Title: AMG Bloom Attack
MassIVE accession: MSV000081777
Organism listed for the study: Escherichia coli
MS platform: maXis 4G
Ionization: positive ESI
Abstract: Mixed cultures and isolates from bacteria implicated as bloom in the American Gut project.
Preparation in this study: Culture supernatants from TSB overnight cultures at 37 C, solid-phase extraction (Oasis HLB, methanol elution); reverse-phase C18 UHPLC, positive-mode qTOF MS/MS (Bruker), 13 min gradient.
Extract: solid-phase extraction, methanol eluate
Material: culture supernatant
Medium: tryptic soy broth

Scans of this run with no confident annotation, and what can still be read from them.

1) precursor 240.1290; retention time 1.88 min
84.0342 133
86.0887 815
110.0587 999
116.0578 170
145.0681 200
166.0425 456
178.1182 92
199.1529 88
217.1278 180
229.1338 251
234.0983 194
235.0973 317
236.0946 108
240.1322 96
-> Formula: undetermined. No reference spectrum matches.

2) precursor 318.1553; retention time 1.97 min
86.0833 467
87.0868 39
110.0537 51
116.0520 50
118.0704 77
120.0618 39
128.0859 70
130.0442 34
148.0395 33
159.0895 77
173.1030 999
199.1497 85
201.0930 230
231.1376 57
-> Formula: undetermined. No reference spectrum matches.

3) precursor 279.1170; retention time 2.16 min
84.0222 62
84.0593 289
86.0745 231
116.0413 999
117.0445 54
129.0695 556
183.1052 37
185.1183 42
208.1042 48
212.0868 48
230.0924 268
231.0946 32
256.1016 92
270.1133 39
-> Candidate ion formulas, none certain: C14H19N2O2S+ 0.12. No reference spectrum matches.

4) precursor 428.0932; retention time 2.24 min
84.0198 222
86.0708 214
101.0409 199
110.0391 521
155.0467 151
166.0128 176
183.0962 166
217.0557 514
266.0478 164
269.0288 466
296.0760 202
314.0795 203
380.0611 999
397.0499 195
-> Precursor loses CH5N to 397.0499. Candidate ion formulas, none certain: C17H22N3O6S2+ 0.09. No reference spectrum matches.

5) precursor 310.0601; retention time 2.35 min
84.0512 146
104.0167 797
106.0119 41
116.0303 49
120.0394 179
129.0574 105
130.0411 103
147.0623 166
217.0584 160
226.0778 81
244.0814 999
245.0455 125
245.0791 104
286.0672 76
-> Formula: undetermined. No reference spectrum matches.

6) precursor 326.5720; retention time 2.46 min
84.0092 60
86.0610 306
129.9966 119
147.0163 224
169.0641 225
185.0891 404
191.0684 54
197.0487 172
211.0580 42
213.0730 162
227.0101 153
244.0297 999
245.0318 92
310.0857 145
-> Fragments with one fitting formula: 86.0610 C4H8NO+, 84.0092 C3H2NO2+. Formula: undetermined. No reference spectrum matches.

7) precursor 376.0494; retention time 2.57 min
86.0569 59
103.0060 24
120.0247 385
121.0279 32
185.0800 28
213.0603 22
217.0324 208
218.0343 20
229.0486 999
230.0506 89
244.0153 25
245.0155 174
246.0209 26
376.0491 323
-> Formula: undetermined. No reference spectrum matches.

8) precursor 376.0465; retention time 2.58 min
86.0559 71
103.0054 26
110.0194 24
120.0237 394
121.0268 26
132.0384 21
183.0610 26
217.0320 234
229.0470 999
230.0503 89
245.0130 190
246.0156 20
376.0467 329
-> Formula: undetermined. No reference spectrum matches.

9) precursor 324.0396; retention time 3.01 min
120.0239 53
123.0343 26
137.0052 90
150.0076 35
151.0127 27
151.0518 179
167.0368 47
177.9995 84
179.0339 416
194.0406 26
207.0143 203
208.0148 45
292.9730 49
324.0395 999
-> Formula: undetermined. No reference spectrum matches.

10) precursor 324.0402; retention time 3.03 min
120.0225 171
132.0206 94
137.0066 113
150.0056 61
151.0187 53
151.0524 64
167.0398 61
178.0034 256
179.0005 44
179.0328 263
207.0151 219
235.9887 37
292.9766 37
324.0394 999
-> Formula: undetermined. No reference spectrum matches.

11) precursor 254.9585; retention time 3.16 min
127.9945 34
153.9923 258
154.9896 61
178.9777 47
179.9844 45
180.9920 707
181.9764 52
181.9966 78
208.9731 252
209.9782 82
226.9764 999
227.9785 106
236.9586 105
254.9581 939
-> Likely inorganic or metal-containing ion.

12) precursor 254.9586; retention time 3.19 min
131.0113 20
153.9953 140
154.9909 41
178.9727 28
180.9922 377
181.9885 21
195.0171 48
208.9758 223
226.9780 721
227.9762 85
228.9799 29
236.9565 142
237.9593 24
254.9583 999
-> Likely inorganic or metal-containing ion.

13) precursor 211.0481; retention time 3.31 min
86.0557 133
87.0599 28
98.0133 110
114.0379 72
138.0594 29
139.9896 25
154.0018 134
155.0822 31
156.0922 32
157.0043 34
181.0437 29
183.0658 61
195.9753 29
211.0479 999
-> Formula: undetermined. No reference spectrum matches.

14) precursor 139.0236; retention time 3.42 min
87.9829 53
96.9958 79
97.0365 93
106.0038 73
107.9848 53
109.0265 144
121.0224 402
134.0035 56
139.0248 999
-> Ion formula probably C4H3N4O2+. A better scan would help confirm this.

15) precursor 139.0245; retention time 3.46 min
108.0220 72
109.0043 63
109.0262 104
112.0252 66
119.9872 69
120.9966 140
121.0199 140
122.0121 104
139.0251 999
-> Ion formula probably C4H3N4O2+. A better scan would help confirm this.
